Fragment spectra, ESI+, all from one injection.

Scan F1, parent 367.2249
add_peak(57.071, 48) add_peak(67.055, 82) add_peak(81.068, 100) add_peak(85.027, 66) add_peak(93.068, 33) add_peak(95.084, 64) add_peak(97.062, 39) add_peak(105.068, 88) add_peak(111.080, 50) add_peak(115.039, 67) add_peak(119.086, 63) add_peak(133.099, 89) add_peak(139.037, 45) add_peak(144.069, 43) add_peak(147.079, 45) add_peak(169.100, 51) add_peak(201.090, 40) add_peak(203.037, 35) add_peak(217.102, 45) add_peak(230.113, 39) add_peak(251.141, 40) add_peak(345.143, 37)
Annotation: Tentative composition C22H32NaO3+. Estimated probability 0.69. Elutes at 3.5 min.
Ranked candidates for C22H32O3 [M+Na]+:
Metenolone acetate, CC(=O)OC1CCC2C3CCC4CC(=O)C=C(C)C4(C)C3CCC12C: 0.05
Medrysone, CC(=O)C1CCC2C3CC(C)C4=CC(=O)CCC4(C)C3C(O)CC12C: 0.05
other: 0.90
Peak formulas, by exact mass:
57.071 = C4H9+
67.055 = C5H7+
97.062 = C4H10NaO+
111.080 = C7H11O+
115.039 = C5H7O3+
119.086 = C9H11+
139.037 = C5H8NaO3+
147.079 = C8H12NaO+
169.100 = C13H13+
201.090 = C13H13O2+
251.141 = C16H20NaO+

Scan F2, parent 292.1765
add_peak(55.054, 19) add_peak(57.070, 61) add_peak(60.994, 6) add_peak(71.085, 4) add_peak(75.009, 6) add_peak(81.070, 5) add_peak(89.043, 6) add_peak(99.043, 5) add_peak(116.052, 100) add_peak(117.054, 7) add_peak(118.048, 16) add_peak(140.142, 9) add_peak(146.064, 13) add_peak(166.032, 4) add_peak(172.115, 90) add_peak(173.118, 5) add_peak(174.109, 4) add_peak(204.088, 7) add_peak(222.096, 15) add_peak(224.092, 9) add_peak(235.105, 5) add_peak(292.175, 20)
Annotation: Small ions: 81.070 C6H9+, 57.070 C4H9+, 55.054 C4H7+. Elutes at 4.0 min.

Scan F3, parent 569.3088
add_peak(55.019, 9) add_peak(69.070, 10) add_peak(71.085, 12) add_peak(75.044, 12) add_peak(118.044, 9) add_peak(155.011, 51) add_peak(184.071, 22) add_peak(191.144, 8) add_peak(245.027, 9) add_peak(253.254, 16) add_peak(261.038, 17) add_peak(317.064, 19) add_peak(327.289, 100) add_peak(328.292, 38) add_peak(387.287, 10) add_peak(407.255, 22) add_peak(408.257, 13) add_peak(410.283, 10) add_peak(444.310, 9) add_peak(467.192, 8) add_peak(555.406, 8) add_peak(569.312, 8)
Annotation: A weak lead: LPI 17:0, C26H51O12P, [M+H-H2O]+. Estimated probability 0.51. Elutes at 3.4 min.
Peak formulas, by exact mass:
69.070 = C5H9+
71.085 = C5H11+
75.044 = C3H7O2+
155.011 = C3H8O5P+
253.254 = C17H33O+
261.038 = C6H14O9P+
317.064 = C9H18O10P+
327.289 = C20H39O3+
387.287 = C25H39O3+
407.255 = C20H40O6P+
569.312 = C26H50O11P+ precursor

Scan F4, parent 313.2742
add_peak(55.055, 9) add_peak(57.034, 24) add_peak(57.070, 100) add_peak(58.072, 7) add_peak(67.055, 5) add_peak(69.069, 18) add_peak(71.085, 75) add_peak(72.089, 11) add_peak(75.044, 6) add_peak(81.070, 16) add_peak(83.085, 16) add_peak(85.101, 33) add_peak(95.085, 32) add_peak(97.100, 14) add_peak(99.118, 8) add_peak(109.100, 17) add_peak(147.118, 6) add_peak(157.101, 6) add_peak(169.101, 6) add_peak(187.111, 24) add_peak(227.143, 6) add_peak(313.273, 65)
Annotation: Probably MG 16:0, C19H38O4, as [M+H-H2O]+. Estimated probability 0.88. Elutes at 3.5 min.
Peak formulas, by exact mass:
57.034 = C3H5O+
57.070 = C4H9+
67.055 = C5H7+
69.069 = C5H9+
71.085 = C5H11+
75.044 = C3H7O2+
81.070 = C6H9+
83.085 = C6H11+
85.101 = C6H13+
95.085 = C7H11+
97.100 = C7H13+
99.118 = C7H15+
109.100 = C8H13+
313.273 = C19H37O3+ precursor

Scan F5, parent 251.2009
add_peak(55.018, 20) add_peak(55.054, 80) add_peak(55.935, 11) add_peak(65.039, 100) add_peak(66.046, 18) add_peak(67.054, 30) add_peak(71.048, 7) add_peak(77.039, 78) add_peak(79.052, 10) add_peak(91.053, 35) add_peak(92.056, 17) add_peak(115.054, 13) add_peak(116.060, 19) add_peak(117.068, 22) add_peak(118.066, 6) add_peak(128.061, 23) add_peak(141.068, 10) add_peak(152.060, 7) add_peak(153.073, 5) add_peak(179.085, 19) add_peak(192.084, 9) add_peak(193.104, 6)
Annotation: Likely formula C16H26O2 ([M+H]+, ion C16H27O2+). Estimated probability 0.84. Elutes at 4.5 min.
Peak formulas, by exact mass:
55.018 = C3H3O+
55.054 = C4H7+
65.039 = C5H5+
67.054 = C5H7+
71.048 = C4H7O+
77.039 = C6H5+
115.054 = C9H7+

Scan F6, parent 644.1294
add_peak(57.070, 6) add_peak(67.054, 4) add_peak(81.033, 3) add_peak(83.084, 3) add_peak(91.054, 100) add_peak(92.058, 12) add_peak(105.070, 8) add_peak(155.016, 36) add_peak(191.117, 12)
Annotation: Small ions: 105.070 C8H9+, 91.054 C7H7+, 57.070 C4H9+. Elutes at 4.5 min.

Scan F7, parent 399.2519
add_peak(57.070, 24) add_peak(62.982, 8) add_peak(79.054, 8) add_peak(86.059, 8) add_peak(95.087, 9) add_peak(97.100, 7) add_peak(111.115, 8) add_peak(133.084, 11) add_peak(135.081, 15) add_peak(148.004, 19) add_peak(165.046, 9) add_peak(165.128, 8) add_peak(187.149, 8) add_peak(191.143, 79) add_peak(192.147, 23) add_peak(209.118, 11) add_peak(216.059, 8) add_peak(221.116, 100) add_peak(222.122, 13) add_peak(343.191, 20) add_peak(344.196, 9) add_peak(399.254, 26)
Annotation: Tentative composition C25H35O4+. Estimated probability 0.61. Elutes at 4.5 min.
Peak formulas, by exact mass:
57.070 = C4H9+
79.054 = C6H7+
135.081 = C9H11O+
165.128 = C11H17O+
187.149 = C14H19+
191.143 = C13H19O+
209.118 = C12H17O3+
221.116 = C13H17O3+
343.191 = C21H27O4+
399.254 = C25H35O4+ precursor

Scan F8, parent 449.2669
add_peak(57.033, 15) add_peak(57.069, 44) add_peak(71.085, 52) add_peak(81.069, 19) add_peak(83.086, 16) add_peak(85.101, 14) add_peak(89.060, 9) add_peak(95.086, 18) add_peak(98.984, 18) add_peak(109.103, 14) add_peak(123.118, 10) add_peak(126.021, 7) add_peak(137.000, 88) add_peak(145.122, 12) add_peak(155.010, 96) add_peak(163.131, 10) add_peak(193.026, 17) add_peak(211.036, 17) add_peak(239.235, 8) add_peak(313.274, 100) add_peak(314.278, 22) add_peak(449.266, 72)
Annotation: Small ions: 95.086 C7H11+, 89.060 C4H9O2+, 85.101 C6H13+, 83.086 C6H11+, 81.069 C6H9+, 71.085 C5H11+, 57.069 C4H9+, 57.033 C3H5O+. Ranked ion formulas (unconfirmed): C22H42O7P+ 0.42. Elutes at 3.5 min.

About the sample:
Organism: Tunicata
Mass spectrometer: 6545 Q-TOF LC/MS
Study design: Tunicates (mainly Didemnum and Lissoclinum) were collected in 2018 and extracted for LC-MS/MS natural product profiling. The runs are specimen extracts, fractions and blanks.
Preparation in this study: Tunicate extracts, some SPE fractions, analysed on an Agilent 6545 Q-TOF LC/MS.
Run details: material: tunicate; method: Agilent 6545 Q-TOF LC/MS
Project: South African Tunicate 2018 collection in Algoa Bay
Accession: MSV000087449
